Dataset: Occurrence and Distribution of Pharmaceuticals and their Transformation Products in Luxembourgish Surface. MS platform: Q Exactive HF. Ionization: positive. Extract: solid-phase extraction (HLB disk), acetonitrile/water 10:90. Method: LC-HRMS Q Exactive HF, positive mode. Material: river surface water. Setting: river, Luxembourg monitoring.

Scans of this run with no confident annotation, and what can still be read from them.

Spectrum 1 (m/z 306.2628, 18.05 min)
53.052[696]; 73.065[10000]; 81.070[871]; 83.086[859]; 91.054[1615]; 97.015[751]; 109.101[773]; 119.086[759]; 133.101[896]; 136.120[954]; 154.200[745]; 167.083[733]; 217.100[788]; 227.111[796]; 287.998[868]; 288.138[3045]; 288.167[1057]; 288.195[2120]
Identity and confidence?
Tentative composition C16H36NO4+. A better scan would help confirm this. (p = 0.69).
Peak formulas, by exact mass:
73.065 C4H9O+
81.070 C6H9+
83.086 C6H11+
91.054 C7H7+
109.101 C8H13+
119.086 C9H11+
133.101 C10H13+

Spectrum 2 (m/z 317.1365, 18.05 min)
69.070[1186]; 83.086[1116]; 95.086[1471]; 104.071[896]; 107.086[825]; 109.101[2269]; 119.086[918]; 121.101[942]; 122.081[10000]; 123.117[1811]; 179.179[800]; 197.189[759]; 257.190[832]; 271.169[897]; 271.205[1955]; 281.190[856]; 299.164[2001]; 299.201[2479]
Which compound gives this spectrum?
Tentative composition C16H22NaO5+. Another ion of the same compound would help confirm this.

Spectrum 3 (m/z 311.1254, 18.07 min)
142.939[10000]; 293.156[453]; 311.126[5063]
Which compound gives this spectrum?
Tentative composition C17H20NaO4+. Another ion of the same compound would help confirm this. Some main peaks are unassigned, so the spectrum may be mixed.

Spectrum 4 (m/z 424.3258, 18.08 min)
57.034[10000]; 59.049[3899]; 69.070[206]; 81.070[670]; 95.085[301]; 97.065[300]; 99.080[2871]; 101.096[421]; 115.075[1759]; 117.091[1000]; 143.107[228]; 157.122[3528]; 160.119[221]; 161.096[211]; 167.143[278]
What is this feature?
Tentatively C=CCOCC(C)OCC(C)OCC(C)OCC(C)OCC(C)OCC(C)O (C21H42O7, [M+NH4]+). Class: Organooxygen compounds. (p = 0.61).
Candidates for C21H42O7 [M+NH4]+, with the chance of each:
C=CCOCC(C)OCC(C)OCC(C)OCC(C)OCC(C)OCC(C)O, p=0.61
C=CCOC(C)COC(C)COC(C)COC(C)COC(C)COC(C)CO (in silico), p=0.03
other, p=0.36
Peak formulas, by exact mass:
57.034 C3H5O+
59.049 C3H7O+
81.070 C6H9+
99.080 C6H11O+
101.096 C6H13O+
115.075 C6H11O2+
117.091 C6H13O2+
157.122 C9H17O2+

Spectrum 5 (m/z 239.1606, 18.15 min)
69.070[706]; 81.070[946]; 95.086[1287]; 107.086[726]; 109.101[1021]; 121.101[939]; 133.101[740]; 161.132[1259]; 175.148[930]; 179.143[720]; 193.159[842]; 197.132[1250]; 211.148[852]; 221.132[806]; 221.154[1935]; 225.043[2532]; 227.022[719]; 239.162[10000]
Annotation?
Tentative composition C12H24NaO3+. This spectrum alone may not be enough to confirm it.

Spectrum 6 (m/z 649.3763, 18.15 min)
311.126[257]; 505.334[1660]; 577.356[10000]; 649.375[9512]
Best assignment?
Tentative composition C30H58NaO13+. (p = 0.52)

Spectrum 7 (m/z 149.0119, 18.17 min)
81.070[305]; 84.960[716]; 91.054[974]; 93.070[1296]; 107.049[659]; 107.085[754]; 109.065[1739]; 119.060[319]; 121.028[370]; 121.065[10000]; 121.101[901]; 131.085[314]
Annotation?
No confident formula. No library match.

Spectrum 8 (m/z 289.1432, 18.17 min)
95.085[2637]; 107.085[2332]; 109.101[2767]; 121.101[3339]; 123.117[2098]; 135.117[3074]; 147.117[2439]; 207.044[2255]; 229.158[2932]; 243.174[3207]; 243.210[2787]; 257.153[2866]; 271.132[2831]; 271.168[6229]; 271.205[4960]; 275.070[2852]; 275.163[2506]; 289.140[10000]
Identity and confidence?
Ion formula C17H21O4+; adduct and structure open. A better scan would help confirm this. (p = 0.90).
Peak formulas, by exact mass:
95.085 C7H11+
107.085 C8H11+
109.101 C8H13+
121.101 C9H13+
123.117 C9H15+
135.117 C10H15+
147.117 C11H15+
271.132 C17H19O3+ (loss of H2O)
289.140 precursor

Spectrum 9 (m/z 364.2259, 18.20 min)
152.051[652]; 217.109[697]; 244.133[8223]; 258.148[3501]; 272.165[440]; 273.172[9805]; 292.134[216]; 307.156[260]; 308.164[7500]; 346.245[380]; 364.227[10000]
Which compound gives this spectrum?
Ion C24H30NO2+, likely [M+H]+ of C24H29NO2; structure open. (p = 0.76).
Peak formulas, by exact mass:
244.133 C15H18NO2+
258.148 C16H20NO2+
272.165 C17H22NO2+ (loss of C7H8)
273.172 C17H23NO2+•
308.164 C20H22NO2+ (loss of C4H8)
364.227 precursor

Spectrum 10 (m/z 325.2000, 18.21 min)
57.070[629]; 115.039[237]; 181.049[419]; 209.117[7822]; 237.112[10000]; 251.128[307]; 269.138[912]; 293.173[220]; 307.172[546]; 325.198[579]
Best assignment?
Ion C18H29O5+, likely [M+H]+ of C18H28O5; structure open. (p = 0.83).
Peak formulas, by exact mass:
57.070 C4H9+
181.049 C9H9O4+
209.117 C12H17O3+
237.112 C13H17O4+ (loss of C5H12O)
269.138 C14H21O5+ (loss of C4H8)
325.198 precursor

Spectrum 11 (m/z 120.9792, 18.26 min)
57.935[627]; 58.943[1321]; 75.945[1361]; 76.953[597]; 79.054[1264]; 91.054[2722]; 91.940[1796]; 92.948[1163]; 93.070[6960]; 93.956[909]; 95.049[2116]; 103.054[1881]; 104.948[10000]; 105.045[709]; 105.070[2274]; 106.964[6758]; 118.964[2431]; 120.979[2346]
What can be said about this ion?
Probably not a sample metabolite as such: nickel adduct ion, NiC2H7O2+. (p = 0.88)

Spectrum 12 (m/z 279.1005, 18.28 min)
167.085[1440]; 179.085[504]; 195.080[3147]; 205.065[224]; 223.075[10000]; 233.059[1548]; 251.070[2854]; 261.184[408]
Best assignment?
Ion C18H15O3+, likely [M+H]+ of C18H14O3; structure open. (p = 0.82).
Candidates, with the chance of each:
2-ethoxy-3-phenylnaphthalene-1,4-dione, CCOC1=C(c2ccccc2)C(=O)c2ccccc2C1=O as [M+H]+, p=0.49
2-ethoxy-6-phenylnaphthalene-1,4-dione, CCOC1=CC(=O)c2cc(-c3ccccc3)ccc2C1=O as [M+H]+, p=0.07
ethyl 2-[3-(2-hydroxyphenyl)prop-2-enoyl]benzoate, CCOC(=O)c1ccccc1C(=O)C=Cc1ccccc1O as [M+H-H2O]+, p=0.04
CCOC1=C(c2ccccc2)C(=O)C(=O)c2ccccc21 as [M+H]+ (in silico), p=0.03
other, p=0.37
Peak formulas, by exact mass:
167.085 C13H11+
179.085 C14H11+
195.080 C14H11O+ (loss of C4H4O2)
223.075 C15H11O2+ (loss of C3H4O)
233.059 C16H9O2+ (loss of C2H6O)
251.070 C16H11O3+ (loss of C2H4)

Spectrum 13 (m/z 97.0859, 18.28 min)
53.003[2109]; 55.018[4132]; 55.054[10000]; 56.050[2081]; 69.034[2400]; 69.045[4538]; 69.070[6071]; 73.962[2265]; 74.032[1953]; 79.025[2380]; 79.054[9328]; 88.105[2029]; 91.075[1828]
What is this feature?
No confident formula. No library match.

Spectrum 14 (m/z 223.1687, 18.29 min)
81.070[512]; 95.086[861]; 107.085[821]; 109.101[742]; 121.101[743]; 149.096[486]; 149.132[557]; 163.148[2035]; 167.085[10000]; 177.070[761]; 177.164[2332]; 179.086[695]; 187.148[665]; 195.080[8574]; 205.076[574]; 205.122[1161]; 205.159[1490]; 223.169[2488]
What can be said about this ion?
Tentative composition C14H23O2+. Some main peaks are unassigned, so the spectrum may be mixed.

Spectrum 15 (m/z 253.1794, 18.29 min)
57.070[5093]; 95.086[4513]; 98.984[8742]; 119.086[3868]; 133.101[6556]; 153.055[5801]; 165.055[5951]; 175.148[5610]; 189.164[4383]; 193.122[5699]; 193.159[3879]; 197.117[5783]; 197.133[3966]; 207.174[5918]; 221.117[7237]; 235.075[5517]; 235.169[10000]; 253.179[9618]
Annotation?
Ion formula C15H25O3+; adduct and structure open. A better scan would help confirm this. (p = 0.98).
Peak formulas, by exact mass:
57.070 C4H9+
95.086 C7H11+
119.086 C9H11+
133.101 C10H13+
153.055 C8H9O3+
175.148 C13H19+ (loss of C2H6O3)
189.164 C14H21+ (loss of CH2O2 + H2O)
193.122 C12H17O2+ (loss of C3H8O)
193.159 C13H21O+ (loss of C2H4O2)
197.117 C11H17O3+ (loss of C4H8)
207.174 C14H23O+ (loss of CH2O2)
235.169 C15H23O2+ (loss of H2O)
253.179 precursor
